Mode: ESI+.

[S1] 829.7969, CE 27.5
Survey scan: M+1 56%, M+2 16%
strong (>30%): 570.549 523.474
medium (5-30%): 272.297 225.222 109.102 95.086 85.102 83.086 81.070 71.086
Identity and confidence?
No annotation. Eluted at 1243 s.

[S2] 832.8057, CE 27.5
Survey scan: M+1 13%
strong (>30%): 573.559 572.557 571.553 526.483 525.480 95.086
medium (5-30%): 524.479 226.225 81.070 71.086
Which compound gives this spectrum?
No confident match or formula. Eluted at 1243 s.

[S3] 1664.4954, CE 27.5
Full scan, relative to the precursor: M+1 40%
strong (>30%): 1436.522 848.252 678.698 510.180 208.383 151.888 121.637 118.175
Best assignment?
Tentative composition C104H200NaO12+. Some main peaks are unassigned, so the spectrum may be mixed. Eluted at 1243 s.

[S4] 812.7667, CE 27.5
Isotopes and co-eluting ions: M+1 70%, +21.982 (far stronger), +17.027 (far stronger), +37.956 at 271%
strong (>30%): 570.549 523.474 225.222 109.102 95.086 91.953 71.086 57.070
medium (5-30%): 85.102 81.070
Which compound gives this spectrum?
No confident match or formula. Eluted at 1243 s.

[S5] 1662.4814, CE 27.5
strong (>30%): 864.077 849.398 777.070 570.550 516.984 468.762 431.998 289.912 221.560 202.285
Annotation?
Composition C106H197O12+; not identified further. This ion alone may not settle the call. Some main peaks are unassigned, so the spectrum may be mixed. Eluted at 1243 s.

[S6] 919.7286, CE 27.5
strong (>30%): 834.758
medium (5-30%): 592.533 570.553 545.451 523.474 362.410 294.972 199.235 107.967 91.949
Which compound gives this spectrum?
Probably not a sample metabolite as such: salt cluster ion, C2H16NO31P6Na8+. Estimated probability 0.53. Eluted at 1243 s.

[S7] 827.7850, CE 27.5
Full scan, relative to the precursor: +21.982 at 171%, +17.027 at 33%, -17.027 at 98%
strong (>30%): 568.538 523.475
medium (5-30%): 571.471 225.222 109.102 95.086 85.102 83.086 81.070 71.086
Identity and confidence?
No confident match or formula. Eluted at 1246 s.

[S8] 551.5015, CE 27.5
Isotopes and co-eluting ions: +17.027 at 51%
strong (>30%): 551.504 [C35H67O4+ (precursor)] 123.117 [C9H15+] 109.101 [C8H13+] 95.086 [C7H11+] 91.952 85.102 [C6H13+] 83.086 [C6H11+] 81.070 [C6H9+] 71.086 [C5H11+] 57.070 [C4H9+]
Best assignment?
Tentative composition C35H67O4+. Eluted at 1246 s.

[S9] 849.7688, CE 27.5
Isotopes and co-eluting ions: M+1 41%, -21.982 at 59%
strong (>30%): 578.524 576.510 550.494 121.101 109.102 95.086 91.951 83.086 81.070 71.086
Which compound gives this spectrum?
Composition C53H102NO6+; not identified further. The selected precursor is its M+1 isotope peak. Estimated probability 0.93. Eluted at 1247 s.

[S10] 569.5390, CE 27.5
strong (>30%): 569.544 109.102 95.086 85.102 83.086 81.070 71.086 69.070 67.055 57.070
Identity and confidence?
Unassigned. Eluted at 1247 s.

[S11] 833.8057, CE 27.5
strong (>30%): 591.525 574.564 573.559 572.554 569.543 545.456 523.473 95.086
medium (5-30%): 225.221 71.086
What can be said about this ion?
No confident match or formula. The spectrum may be mixed. Eluted at 1247 s.

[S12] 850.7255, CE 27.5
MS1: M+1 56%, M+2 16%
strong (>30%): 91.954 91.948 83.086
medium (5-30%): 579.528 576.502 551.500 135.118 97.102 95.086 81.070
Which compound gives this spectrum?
No annotation. Eluted at 1249 s.

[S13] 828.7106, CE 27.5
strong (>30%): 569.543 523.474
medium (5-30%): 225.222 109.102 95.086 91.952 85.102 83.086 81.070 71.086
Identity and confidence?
Tentative composition C51H96NaO6+. Likely class: Glycerolipids. The selected precursor is its M+1 isotope peak. Estimated probability 0.80. The spectrum may be mixed. Eluted at 1250 s.

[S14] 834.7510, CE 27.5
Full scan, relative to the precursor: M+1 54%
strong (>30%): 834.757 [C52H100NO6+ (precursor)] 592.532 [C37H70NO4+] 570.549 [C35H72NO4+]
medium (5-30%): 545.457 523.475 [C33H63O4+] 225.223 [C15H29O+] 95.086 [C7H11+]
weak (<5%): 109.102 [C8H13+] 91.949 81.070 [C6H9+]
What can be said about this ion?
Tentative composition C52H100NO6+. Estimated probability 0.58. Eluted at 1253 s.

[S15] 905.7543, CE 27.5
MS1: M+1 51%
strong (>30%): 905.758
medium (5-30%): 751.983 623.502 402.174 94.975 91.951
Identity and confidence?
Tentative composition C59H101O6+. This scan alone may not settle the call. Eluted at 1254 s.

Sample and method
Mass spectrometer: Thermo Q Exactive Orbitrap
Run type: blank
Data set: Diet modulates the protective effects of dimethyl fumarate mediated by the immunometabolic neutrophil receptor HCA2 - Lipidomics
